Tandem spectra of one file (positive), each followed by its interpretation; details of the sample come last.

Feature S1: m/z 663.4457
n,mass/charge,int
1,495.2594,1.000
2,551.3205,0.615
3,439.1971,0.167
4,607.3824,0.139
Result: Losses from the precursor: C4H8 to 607.3824. Candidate ion formulas, none certain: C38H63O9+, score 0.63. The first would be C38H62O9 as [M+H]+. If C38H63O9+: peaks explained: 607.3824 C34H55O9+, 551.3205 C30H47O9+, 495.2594 C26H39O9+, 439.1971 C22H31O9+. Elutes at 61.0 min.

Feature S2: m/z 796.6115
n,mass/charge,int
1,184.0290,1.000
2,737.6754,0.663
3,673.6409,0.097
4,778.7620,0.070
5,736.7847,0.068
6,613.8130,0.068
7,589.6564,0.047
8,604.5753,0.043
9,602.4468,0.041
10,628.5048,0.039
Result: Best ion formula, uncertain: C46H85NO7P+. The selected precursor is its M+2 isotope peak. Confidence 0.50. Elutes at 61.2 min.

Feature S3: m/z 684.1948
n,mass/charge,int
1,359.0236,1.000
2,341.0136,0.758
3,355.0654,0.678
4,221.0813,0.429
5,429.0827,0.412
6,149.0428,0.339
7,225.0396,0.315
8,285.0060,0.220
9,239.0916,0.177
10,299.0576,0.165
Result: Reads as siloxane background ion. Confidence 0.95. Elutes at 61.3 min.

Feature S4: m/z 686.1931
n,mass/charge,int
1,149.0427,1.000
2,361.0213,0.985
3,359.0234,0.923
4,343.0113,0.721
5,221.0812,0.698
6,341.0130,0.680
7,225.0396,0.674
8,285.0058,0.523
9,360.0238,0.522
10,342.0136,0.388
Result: Best ion formula, uncertain: C29H36NO18+. A better scan would help confirm this. Confidence 0.78. Elutes at 61.3 min.
Annotated peaks: 221.0812 = C12H13O4+; 225.0396 = C10H9O6+; 341.0130 = C13H9O11+; 342.0136 = C5H12NO16+; 359.0234 = C13H11O12+; 360.0238 = C5H14NO17+

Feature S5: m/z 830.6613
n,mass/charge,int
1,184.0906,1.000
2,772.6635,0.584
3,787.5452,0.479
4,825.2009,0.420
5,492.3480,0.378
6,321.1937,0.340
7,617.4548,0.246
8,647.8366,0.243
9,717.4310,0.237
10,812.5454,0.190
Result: Best ion formula, uncertain: C47H93NO8P+. A better scan would help confirm this. Elutes at 61.4 min.

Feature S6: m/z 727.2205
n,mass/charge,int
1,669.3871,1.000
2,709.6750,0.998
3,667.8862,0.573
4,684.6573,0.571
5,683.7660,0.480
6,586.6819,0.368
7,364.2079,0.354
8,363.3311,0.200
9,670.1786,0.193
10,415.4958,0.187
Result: Best ion formula, uncertain: C34H40NaO16+. Much of the strong signal is not assigned to this ion. Elutes at 61.4 min.

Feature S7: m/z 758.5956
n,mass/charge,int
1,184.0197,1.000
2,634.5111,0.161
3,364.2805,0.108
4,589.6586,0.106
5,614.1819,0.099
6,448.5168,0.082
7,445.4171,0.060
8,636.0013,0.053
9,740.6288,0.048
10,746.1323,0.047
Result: Best ion formula, uncertain: C43H83NO7P+. The selected precursor is its M+2 isotope peak. Elutes at 61.5 min.

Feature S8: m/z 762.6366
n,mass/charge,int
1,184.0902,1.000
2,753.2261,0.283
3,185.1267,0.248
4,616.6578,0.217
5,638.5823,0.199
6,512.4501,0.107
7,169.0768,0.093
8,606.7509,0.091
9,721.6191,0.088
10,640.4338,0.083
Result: Best ion formula, uncertain: C43H89NO7P+. A better scan would help confirm this. Elutes at 61.6 min.

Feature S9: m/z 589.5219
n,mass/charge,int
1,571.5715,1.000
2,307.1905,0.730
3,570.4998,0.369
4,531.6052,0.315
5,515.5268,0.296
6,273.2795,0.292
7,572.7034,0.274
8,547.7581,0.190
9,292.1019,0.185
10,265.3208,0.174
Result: Best ion formula, uncertain: C38H69O4+. A better scan would help confirm this. Elutes at 62.3 min.

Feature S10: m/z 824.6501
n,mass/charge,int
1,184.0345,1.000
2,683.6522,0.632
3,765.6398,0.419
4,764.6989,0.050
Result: Best ion formula, uncertain: C48H91NO7P+. A better scan would help confirm this. Elutes at 62.5 min.

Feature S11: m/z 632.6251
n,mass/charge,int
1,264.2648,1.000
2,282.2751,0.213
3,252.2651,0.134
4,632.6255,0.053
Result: Best ion formula, uncertain: C42H80NO2+. The selected precursor is its M+2 isotope peak. Elutes at 62.5 min.

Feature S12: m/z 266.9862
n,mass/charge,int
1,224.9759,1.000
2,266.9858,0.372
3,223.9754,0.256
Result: Reads as inorganic or metal-containing ion. Confidence 0.80. Elutes at 62.5 min.

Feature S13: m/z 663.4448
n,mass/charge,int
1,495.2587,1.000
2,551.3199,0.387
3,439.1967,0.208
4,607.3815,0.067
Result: Candidate ion formulas, none certain: C38H63O9+, score 0.25. Elutes at 62.9 min.

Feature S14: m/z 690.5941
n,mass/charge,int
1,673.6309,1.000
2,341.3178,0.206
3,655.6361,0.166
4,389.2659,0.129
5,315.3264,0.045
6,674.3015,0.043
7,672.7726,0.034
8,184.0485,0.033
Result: Reads as inorganic or metal-containing ion. A better scan would help confirm this. Confidence 0.77. Elutes at 63.5 min.

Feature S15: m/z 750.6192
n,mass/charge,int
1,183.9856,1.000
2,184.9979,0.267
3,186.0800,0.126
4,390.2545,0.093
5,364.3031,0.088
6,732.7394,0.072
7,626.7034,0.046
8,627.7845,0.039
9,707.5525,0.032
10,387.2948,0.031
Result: Best ion formula, uncertain: C42H87NO7P+. The selected precursor is its M+2 isotope peak. Elutes at 63.7 min.

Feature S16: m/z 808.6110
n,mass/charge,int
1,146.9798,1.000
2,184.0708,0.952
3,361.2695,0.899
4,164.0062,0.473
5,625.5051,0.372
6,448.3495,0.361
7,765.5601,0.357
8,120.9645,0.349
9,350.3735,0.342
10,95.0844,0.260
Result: Not annotated. Elutes at 63.8 min.

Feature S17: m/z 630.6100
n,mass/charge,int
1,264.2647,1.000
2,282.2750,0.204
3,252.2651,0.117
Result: Reads as inorganic or metal-containing ion. A better scan would help confirm this. Confidence 0.77. Elutes at 63.8 min.

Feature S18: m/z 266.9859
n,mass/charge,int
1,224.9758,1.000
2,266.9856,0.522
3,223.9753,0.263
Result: Reads as inorganic or metal-containing ion. Confidence 0.80. Elutes at 63.8 min.

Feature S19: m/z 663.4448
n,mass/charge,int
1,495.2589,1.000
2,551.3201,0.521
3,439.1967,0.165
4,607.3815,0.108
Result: Losses from the precursor: C4H8 to 607.3815. Candidate ion formulas, none certain: C38H63O9+, score 0.27. Elutes at 64.0 min.

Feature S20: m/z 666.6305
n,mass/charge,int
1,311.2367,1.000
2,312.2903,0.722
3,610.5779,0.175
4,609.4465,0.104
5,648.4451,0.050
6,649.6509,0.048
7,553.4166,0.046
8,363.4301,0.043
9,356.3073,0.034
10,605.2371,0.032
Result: Candidate ion formulas, none certain: C42H85NO2P+, score 0.12. Elutes at 64.8 min.

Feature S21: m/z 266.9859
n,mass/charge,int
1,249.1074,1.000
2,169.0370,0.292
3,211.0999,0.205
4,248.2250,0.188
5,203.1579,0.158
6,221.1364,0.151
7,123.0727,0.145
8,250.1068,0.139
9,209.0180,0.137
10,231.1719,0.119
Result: Reads as inorganic or metal-containing ion. A better scan would help confirm this. Confidence 0.78. Elutes at 64.8 min.

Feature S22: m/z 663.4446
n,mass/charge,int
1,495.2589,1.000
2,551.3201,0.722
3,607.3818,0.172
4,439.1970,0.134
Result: Losses from the precursor: C4H8 to 607.3818. Candidate ion formulas, none certain: C38H63O9+, score 0.15. Elutes at 65.0 min.

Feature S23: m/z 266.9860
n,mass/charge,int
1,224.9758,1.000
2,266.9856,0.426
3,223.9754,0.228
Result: Reads as inorganic or metal-containing ion. Confidence 0.80. Elutes at 66.0 min.

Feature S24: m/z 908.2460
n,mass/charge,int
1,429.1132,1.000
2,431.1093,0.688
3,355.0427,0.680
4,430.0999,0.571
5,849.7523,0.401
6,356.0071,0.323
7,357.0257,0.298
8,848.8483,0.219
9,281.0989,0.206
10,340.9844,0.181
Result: Reads as siloxane background ion. A better scan would help confirm this. Confidence 0.93. Elutes at 66.4 min.

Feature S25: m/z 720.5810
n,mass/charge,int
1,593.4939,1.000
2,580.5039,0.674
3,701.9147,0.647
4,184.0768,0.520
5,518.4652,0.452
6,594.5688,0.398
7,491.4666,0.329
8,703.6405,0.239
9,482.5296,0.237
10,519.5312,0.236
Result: Best ion formula, uncertain: C40H81NO7P+. The selected precursor is its M+2 isotope peak. Elutes at 67.4 min.

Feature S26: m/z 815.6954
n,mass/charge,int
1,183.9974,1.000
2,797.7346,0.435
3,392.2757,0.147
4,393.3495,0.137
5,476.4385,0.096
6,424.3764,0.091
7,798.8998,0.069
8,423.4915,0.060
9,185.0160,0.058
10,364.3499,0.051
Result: Best ion formula, uncertain: C47H96N2O6P+. A better scan would help confirm this. Much of the strong signal is not assigned to this ion. Elutes at 67.4 min.

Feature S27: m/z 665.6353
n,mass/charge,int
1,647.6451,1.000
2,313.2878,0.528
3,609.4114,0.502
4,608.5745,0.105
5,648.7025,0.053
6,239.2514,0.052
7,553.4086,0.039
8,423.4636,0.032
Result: Reads as inorganic or metal-containing ion. A better scan would help confirm this. Confidence 0.78. Elutes at 68.0 min.

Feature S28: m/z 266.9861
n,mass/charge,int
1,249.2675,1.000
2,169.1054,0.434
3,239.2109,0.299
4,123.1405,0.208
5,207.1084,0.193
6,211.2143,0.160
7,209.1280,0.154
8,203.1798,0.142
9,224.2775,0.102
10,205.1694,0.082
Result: Reads as inorganic or metal-containing ion. A better scan would help confirm this. Confidence 0.78. Elutes at 68.2 min.

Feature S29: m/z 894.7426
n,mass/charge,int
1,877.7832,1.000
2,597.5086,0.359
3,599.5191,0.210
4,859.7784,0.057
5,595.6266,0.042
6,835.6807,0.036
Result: Best ion formula, uncertain: C57H98NO6+. The selected precursor is its M+2 isotope peak. Elutes at 68.6 min.

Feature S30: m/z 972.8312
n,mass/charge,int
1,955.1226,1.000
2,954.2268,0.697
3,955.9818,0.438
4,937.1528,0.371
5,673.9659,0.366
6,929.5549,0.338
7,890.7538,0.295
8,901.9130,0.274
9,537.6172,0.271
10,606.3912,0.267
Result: Best ion formula, uncertain: C57H115NO8P+. A better scan would help confirm this. Elutes at 68.9 min.

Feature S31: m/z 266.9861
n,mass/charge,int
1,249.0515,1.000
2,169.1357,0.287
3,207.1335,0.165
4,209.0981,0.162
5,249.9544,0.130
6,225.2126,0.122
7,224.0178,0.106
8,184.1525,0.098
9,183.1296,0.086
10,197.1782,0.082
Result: Reads as inorganic or metal-containing ion. A better scan would help confirm this. Confidence 0.78. Elutes at 69.3 min.

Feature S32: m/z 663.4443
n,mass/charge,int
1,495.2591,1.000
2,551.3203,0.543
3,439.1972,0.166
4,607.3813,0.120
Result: Losses from the precursor: C4H8 to 607.3813. Candidate ion formulas, none certain: C38H63O9+, score 0.13. Elutes at 69.3 min.

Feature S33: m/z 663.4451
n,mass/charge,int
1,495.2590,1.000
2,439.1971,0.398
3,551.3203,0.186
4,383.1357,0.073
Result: Candidate ion formulas, none certain: C38H63O9+, score 0.33. Elutes at 70.4 min.

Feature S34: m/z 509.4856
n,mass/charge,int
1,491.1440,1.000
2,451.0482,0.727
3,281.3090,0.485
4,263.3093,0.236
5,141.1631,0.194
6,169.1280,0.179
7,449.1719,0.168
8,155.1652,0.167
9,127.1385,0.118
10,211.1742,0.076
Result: Small ions: 141.1631 C10H21+. Elutes at 70.9 min.

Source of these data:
Organism or sample type: Homo sapiens
Acquired on: LTQ Orbitrap Velos
Strain: Calu-3
Treatment: pandemic H1N1 influenza virus (Cal04)
Method: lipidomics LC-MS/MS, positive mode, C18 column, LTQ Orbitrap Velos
Material: cultured lung cells, lipid extract
Extract: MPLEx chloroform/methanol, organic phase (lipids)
Time: 0 h
Title: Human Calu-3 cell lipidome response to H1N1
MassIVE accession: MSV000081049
